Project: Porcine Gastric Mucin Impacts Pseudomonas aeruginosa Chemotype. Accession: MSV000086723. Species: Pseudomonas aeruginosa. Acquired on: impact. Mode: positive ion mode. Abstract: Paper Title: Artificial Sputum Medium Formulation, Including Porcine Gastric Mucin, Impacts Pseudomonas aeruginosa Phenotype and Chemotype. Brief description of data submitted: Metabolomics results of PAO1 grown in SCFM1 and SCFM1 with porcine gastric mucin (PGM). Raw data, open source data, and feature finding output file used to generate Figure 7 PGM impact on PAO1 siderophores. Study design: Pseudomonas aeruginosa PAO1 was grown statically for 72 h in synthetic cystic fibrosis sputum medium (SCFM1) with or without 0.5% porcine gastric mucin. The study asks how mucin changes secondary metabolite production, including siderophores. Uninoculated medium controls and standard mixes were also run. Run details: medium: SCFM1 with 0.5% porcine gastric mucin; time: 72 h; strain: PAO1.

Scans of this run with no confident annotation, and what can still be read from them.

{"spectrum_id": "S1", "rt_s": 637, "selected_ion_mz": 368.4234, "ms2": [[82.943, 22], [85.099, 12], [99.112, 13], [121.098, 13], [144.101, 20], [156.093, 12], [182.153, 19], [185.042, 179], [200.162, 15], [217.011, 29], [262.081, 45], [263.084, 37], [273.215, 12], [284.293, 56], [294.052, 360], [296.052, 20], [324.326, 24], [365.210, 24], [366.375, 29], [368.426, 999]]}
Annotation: Ion formula probably C25H54N+. A better scan would help confirm this.

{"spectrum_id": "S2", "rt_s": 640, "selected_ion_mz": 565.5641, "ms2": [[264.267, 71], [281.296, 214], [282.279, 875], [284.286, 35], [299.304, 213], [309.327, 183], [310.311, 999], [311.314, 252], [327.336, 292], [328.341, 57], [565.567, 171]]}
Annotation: [M+H]+ of C36H72N2O2; probably N-[2-(hexadecanoylamino)ethyl]octadecanamide, CCCCCCCCCCCCCCCCCC(=O)NCCNC(=O)CCCCCCCCCCCCCCC or a near isomer.
Chance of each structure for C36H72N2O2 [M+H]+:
- N-[2-(hexadecanoylamino)ethyl]octadecanamide, CCCCCCCCCCCCCCCCCC(=O)NCCNC(=O)CCCCCCCCCCCCCCC 0.73
- none of these 0.27
Annotated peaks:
- 565.567: C36H73N2O2+ (precursor)
- 327.336: C20H43N2O+
- 310.311: C20H40NO+
- 309.327: C20H41N2+
- 299.304: C18H39N2O+
- 282.279: C18H36NO+
- 281.296: C18H37N2+
- 264.267: C18H34N+

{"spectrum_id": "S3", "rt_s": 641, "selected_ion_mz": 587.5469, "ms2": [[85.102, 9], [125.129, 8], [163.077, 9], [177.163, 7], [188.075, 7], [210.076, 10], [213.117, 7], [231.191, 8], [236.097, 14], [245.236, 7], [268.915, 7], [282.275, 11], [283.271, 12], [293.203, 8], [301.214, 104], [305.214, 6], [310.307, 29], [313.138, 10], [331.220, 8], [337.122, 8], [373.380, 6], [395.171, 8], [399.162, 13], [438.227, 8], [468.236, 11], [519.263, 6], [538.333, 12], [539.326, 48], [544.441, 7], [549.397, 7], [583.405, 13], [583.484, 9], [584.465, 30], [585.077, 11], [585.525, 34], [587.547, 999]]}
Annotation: Ion formula C36H72N2NaO2+; adduct and structure open. This ion alone may not settle the call.

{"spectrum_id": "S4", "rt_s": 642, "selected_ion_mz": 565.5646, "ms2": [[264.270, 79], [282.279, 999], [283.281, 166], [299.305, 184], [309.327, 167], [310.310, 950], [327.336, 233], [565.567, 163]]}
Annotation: [M+H]+ of C36H72N2O2; probably N-[2-(hexadecanoylamino)ethyl]octadecanamide, CCCCCCCCCCCCCCCCCC(=O)NCCNC(=O)CCCCCCCCCCCCCCC or a near isomer.
Chance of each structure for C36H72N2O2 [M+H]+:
- N-[2-(hexadecanoylamino)ethyl]octadecanamide, CCCCCCCCCCCCCCCCCC(=O)NCCNC(=O)CCCCCCCCCCCCCCC 0.72
- none of these 0.28
Annotated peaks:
- 565.567: C36H73N2O2+ (precursor)
- 327.336: C20H43N2O+
- 310.310: C20H40NO+
- 309.327: C20H41N2+
- 299.305: C18H39N2O+
- 282.279: C18H36NO+

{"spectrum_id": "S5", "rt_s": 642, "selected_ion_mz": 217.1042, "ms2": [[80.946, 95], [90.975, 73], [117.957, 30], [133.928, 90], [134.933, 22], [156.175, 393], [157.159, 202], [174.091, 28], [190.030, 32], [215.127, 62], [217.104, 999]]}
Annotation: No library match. Formula: undetermined.

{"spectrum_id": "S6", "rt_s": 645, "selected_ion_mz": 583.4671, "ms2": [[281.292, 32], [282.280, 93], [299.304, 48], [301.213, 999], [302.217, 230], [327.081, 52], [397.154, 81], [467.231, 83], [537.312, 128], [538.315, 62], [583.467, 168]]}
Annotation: Likely formula C36H64O4 ([M+Na]+, ion C36H64NaO4+).
Chance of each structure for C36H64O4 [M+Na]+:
- CCC=CCC=CCC=CCCCCCCCC(=O)OC(CCCCCC)CCCCCCCCCCC(=O)O 0.16
- CCC=CCC=CCC=CCCCCCCCC(=O)OC(CCCCCCCCC)CCCCCCCC(=O)O 0.13
- CCC=CCC=CCC=CCCCCCCCC(=O)OC(CCCCCCCCCC)CCCCCCC(=O)O 0.07
- CCC=CCC=CCC=CCCCCCCCC(=O)OC(CCCCCCC)CCCCCCCCCC(=O)O 0.06
- CCC=CCC=CCC=CCCCCCCCC(=O)OC(CCCCCCCC)CCCCCCCCC(=O)O 0.05
- none of these 0.53
Annotated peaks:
- 583.467: C36H64NaO4+ (precursor)
- 301.213: C18H30NaO2+

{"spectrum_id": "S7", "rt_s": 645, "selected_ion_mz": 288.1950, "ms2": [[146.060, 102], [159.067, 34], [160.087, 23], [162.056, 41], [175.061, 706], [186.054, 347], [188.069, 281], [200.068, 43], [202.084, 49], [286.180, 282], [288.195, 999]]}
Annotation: Ion formula C18H26NO2+; adduct and structure open.

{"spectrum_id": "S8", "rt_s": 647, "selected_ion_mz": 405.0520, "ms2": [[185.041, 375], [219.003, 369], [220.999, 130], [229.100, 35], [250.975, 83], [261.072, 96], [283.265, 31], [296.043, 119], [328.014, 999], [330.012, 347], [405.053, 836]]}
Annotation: Likely formula C24H18ClS2 ([M]+, ion C24H18ClS2+).
Chance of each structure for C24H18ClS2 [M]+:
- Clc1ccc(Sc2ccc([S+](c3ccccc3)c3ccccc3)cc2)cc1 (in silico) 0.18
- (4-chlorophenyl)-phenyl-(4-phenylsulfanylphenyl)sulfanium, Clc1ccc([S+](c2ccccc2)c2ccc(Sc3ccccc3)cc2)cc1 0.08
- none of these 0.74
Annotated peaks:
- 405.053: C24H18ClS2+ (precursor)
- 328.014: C18H13ClS2+•
- 296.043: C18H13ClS+•
- 261.072: C18H13S+
- 250.975: C12H8ClS2+
- 219.003: C12H8ClS+
- 185.041: C12H9S+

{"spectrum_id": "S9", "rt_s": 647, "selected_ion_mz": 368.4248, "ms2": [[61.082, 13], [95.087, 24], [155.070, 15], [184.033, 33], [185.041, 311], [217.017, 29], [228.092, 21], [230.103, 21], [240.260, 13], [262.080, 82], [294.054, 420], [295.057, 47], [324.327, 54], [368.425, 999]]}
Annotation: Ion formula probably C25H54N+. A better scan would help confirm this.

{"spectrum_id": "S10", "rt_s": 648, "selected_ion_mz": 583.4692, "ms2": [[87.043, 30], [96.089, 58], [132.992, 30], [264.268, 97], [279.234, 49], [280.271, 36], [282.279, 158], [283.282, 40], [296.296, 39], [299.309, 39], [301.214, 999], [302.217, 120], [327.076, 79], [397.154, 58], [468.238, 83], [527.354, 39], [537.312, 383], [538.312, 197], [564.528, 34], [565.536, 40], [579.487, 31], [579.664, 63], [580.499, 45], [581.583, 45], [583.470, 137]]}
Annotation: Likely formula C36H64O4 ([M+Na]+, ion C36H64NaO4+).
Chance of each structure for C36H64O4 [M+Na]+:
- CCC=CCC=CCC=CCCCCCCCC(=O)OC(CCCCCC)CCCCCCCCCCC(=O)O 0.16
- CCC=CCC=CCC=CCCCCCCCC(=O)OC(CCCCCCCCC)CCCCCCCC(=O)O 0.13
- CCC=CCC=CCC=CCCCCCCCC(=O)OC(CCCCCCCCCC)CCCCCCC(=O)O 0.07
- CCC=CCC=CCC=CCCCCCCCC(=O)OC(CCCCCCC)CCCCCCCCCC(=O)O 0.06
- CCC=CCC=CCC=CCCCCCCCC(=O)OC(CCCCCCCC)CCCCCCCCC(=O)O 0.05
- none of these 0.53

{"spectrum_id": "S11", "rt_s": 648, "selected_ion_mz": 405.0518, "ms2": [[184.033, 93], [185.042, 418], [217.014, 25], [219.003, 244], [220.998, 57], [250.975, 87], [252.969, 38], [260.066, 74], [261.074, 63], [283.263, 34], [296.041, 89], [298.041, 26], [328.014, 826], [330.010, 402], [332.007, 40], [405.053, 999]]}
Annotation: Likely formula C24H18ClS2 ([M]+, ion C24H18ClS2+).
Chance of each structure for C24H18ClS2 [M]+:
- Clc1ccc(Sc2ccc([S+](c3ccccc3)c3ccccc3)cc2)cc1 (in silico) 0.18
- (4-chlorophenyl)-phenyl-(4-phenylsulfanylphenyl)sulfanium, Clc1ccc([S+](c2ccccc2)c2ccc(Sc3ccccc3)cc2)cc1 0.08
- none of these 0.74
Annotated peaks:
- 405.053: C24H18ClS2+ (precursor)
- 328.014: C18H13ClS2+•
- 296.041: C18H13ClS+•
- 261.074: C18H13S+
- 250.975: C12H8ClS2+
- 219.003: C12H8ClS+
- 185.042: C12H9S+
- 184.033: C12H8S+•

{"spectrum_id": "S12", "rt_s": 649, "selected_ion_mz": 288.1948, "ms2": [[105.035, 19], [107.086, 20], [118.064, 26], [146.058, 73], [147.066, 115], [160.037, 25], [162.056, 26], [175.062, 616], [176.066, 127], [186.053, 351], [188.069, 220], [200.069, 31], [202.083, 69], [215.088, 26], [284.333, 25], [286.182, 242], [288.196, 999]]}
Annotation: Ion formula probably C18H26NO2+. The call may need more than this one scan.

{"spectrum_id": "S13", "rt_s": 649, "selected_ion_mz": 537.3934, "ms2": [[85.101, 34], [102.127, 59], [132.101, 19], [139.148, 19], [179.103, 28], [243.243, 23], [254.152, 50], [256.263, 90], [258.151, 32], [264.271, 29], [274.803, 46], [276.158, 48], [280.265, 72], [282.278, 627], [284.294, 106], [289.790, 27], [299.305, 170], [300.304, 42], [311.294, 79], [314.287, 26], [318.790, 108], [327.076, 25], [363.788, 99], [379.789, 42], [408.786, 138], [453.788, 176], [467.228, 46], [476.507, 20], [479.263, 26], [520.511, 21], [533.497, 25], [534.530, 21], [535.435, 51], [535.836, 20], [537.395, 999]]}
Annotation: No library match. Formula: undetermined. Low-mass fragments fit 102.127 C6H16N+, 85.101 C6H13+.

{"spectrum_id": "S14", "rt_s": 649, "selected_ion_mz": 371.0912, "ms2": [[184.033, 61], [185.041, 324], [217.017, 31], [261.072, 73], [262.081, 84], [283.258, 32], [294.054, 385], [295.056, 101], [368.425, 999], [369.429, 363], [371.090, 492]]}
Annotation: Ion formula probably C24H19S2+. Much of the strong signal is not assigned to this ion.

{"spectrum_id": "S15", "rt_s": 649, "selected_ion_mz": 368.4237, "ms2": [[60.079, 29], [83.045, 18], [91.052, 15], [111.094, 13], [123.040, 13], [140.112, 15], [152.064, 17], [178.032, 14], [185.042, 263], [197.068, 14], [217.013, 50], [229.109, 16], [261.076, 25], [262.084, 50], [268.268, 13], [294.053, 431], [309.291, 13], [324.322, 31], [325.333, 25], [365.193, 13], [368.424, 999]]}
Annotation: Ion formula probably C25H54N+. A better scan would help confirm this.

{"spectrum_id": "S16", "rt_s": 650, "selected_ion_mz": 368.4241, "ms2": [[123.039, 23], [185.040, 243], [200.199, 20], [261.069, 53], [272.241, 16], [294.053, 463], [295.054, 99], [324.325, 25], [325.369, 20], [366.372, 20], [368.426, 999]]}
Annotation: Ion formula probably C25H54N+. A better scan would help confirm this.
